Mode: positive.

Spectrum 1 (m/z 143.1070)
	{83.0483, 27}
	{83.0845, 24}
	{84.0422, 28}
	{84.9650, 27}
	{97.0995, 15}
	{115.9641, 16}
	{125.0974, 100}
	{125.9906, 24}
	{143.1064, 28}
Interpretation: The ion is C8H15O2+. This scan alone may not settle the call. Eluted at 162 s.

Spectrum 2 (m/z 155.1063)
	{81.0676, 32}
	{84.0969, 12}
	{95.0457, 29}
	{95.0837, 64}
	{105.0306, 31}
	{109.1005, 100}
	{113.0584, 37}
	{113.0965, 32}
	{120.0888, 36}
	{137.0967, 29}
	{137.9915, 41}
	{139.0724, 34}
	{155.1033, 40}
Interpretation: Likely formula C9H14O2 ([M+H]+, ion C9H15O2+). Eluted at 149 s.

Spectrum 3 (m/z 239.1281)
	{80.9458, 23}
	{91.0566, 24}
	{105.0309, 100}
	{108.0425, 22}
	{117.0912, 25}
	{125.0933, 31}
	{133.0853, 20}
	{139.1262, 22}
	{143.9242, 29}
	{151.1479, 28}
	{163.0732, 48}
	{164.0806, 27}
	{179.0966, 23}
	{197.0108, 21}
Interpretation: Tentative composition C13H19O4+. This scan alone may not settle the call. Much of the strong signal is not assigned to this ion. Eluted at 219 s.

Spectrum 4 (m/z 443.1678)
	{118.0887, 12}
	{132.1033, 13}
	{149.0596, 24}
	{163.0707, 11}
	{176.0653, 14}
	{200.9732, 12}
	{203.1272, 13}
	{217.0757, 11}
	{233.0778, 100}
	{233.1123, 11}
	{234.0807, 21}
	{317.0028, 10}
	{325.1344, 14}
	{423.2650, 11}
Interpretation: Tentative composition C22H28NaO8+. This scan alone may not settle the call. Eluted at 164 s.

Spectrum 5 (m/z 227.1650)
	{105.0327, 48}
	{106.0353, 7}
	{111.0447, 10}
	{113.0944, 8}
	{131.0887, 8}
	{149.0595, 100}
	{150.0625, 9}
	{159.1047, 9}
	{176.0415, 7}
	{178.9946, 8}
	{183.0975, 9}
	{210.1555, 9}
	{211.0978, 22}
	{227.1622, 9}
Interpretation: The ion is C13H23O3+. This scan alone may not settle the call. Much of the strong signal is not assigned to this ion. Eluted at 166 s.

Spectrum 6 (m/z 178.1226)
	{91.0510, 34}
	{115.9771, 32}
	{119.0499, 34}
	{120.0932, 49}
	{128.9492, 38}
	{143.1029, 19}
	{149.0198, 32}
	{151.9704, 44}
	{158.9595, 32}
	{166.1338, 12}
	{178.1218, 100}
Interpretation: Tentative composition C11H16NO+. Eluted at 215 s.

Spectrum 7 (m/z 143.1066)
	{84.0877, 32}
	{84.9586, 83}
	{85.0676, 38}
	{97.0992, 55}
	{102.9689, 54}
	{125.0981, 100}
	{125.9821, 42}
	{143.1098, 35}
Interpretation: Likely formula C8H14O2 ([M+H]+, ion C8H15O2+). Much of the strong signal is not assigned to this ion. Eluted at 206 s.

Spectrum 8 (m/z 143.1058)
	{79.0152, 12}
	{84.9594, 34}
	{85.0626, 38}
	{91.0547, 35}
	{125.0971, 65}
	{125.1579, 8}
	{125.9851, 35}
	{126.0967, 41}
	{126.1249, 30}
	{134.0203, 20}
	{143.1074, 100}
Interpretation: Small ions: 125.0971 C8H13O+. Eluted at 159 s.

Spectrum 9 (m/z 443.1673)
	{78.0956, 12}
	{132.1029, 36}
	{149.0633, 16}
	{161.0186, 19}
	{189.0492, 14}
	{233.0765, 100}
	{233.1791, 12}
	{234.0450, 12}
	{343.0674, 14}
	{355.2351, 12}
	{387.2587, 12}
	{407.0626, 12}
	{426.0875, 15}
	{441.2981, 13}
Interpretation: Tentative composition C22H28NaO8+. This ion alone may not settle the call. Much of the strong signal is not assigned to this ion. Eluted at 201 s.

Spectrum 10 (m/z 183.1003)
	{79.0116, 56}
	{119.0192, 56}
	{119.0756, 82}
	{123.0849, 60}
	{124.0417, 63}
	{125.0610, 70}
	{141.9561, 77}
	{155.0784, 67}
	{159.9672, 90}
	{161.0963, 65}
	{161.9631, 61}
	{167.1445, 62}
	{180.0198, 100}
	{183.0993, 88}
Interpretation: Tentative composition C6H11N6O+. This scan alone may not settle the call. Much of the strong signal is not assigned to this ion. Eluted at 208 s.

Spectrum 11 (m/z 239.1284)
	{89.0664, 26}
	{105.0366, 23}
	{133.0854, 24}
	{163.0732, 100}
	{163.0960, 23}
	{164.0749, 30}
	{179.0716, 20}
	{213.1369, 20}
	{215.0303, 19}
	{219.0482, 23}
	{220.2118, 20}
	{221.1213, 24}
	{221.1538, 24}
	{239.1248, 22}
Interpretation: Likely formula C13H18O4 ([M+H]+, ion C13H19O4+). Much of the strong signal is not assigned to this ion. Eluted at 183 s.

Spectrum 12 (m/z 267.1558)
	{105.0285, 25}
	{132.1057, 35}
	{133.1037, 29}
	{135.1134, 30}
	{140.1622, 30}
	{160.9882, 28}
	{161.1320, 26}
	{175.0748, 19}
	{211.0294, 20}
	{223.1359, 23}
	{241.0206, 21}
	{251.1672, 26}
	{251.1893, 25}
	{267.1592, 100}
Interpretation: Precursor loses C5H8O4 to 135.1134. Eluted at 183 s.

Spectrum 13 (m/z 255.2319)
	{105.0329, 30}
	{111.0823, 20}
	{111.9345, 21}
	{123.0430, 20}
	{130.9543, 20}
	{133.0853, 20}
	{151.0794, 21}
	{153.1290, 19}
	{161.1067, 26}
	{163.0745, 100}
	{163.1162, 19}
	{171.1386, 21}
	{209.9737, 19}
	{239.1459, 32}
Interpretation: Likely formula C16H30O2 ([M+H]+, ion C16H31O2+). Much of the strong signal is not assigned to this ion. Eluted at 209 s.

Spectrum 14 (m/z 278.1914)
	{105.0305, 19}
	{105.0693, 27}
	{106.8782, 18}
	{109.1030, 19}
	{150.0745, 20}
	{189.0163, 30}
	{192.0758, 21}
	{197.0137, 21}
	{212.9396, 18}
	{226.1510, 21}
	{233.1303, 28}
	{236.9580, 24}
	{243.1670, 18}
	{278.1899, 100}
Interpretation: Tentative composition C20H24N+. This scan alone may not settle the call. Much of the strong signal is not assigned to this ion. Eluted at 207 s.

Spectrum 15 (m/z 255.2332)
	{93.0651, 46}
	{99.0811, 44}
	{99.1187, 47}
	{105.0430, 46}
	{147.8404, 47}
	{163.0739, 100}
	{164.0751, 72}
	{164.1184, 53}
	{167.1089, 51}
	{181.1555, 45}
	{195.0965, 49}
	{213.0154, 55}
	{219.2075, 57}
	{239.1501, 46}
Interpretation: Tentative composition C16H31O2+. Much of the strong signal is not assigned to this ion. Eluted at 194 s.

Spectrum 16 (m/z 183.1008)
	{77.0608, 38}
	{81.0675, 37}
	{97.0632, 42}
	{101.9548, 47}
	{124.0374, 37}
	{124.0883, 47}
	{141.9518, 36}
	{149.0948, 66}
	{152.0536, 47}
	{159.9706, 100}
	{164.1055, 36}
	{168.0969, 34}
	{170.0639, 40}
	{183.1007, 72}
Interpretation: Tentative composition C10H15O3+. This scan alone may not settle the call. Much of the strong signal is not assigned to this ion. Eluted at 218 s.

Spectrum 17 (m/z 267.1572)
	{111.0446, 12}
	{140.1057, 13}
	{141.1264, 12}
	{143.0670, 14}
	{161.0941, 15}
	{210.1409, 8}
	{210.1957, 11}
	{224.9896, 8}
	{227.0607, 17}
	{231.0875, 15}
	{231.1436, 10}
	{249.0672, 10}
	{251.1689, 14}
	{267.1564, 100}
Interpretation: The ion is C13H24NaO4+. This scan alone may not settle the call. Eluted at 177 s.

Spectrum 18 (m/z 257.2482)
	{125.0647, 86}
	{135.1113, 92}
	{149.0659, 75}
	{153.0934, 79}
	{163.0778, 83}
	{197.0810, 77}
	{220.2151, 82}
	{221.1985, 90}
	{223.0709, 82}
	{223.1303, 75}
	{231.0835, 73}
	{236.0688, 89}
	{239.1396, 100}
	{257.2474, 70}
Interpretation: Tentative composition C16H33O2+. Much of the strong signal is not assigned to this ion. Eluted at 135 s.

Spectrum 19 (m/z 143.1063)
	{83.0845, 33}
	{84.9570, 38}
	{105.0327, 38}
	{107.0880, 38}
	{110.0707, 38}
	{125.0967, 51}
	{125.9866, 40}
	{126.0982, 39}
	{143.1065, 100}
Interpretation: Likely formula C8H14O2 ([M+H]+, ion C8H15O2+). Eluted at 167 s.

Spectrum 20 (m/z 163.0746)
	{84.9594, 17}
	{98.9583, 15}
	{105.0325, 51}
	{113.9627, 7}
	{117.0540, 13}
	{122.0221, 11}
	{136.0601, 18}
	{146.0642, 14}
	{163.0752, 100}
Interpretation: Tentative composition C10H11O2+. This scan alone may not settle the call. Eluted at 155 s.

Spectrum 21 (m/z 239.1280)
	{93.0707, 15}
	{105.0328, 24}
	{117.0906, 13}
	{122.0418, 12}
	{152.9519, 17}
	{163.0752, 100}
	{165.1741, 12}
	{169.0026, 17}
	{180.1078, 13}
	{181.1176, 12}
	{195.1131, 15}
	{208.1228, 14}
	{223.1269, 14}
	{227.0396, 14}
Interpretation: Likely formula C13H18O4 ([M+H]+, ion C13H19O4+). Eluted at 178 s.

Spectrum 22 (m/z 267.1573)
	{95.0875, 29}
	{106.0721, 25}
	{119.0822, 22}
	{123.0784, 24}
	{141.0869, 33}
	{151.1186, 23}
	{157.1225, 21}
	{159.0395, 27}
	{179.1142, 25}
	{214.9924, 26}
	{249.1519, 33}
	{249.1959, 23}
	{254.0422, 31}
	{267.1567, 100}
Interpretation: The ion is C13H24NaO4+. This scan alone may not settle the call. Much of the strong signal is not assigned to this ion. Eluted at 181 s.

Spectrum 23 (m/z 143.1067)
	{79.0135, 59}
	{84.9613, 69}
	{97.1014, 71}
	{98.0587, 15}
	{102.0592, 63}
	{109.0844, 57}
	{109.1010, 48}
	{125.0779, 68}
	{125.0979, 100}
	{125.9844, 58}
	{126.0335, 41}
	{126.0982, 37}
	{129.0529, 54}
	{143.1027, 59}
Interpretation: Precursor loses CH2O2 to 97.1014. Small ions: 109.1010 C8H13+, 97.1014 C7H13+. Eluted at 165 s.

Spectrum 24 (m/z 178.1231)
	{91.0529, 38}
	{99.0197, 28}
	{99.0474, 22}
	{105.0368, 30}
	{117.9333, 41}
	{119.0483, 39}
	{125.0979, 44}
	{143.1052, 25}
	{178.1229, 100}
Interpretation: Tentative composition C11H16NO+. Eluted at 211 s.

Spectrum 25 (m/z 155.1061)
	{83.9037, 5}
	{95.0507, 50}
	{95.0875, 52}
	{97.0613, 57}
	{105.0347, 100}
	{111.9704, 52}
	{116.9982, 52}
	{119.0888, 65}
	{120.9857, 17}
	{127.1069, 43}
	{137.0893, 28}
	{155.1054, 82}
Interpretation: Tentative composition C9H15O2+. This scan alone may not settle the call. Much of the strong signal is not assigned to this ion. Eluted at 137 s.

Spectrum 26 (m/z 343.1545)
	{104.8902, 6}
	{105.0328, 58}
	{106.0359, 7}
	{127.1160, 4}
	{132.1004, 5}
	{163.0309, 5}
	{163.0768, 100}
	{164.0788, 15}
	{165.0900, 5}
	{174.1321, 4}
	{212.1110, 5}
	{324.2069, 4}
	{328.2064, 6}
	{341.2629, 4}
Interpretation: The ion is C20H23O5+. This scan alone may not settle the call. Eluted at 222 s.

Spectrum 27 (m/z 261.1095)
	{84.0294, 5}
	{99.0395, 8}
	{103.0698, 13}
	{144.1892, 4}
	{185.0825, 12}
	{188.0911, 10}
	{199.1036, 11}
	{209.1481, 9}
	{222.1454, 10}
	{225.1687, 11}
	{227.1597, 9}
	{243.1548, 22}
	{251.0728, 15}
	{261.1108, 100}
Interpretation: Tentative composition C13H18NaO4+. This ion alone may not settle the call. Eluted at 158 s.

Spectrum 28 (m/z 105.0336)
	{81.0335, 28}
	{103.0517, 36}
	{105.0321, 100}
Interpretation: Tentative composition C7H5O+. Possibly formed in the source. Eluted at 218 s.

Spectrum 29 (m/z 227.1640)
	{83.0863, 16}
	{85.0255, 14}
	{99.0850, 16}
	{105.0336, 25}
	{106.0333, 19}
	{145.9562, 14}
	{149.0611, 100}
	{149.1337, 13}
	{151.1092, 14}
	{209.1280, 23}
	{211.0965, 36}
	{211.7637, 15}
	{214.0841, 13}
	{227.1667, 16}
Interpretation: Tentative composition C13H23O3+. Much of the strong signal is not assigned to this ion. Eluted at 184 s.

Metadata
Organism: Homo sapiens
Instrument: maXis
Preparation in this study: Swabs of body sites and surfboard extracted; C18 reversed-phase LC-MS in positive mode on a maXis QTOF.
Method: C18 reversed phase, positive mode, maXis
Material: skin swab: Naval
Data set: Surferbiome Ireland
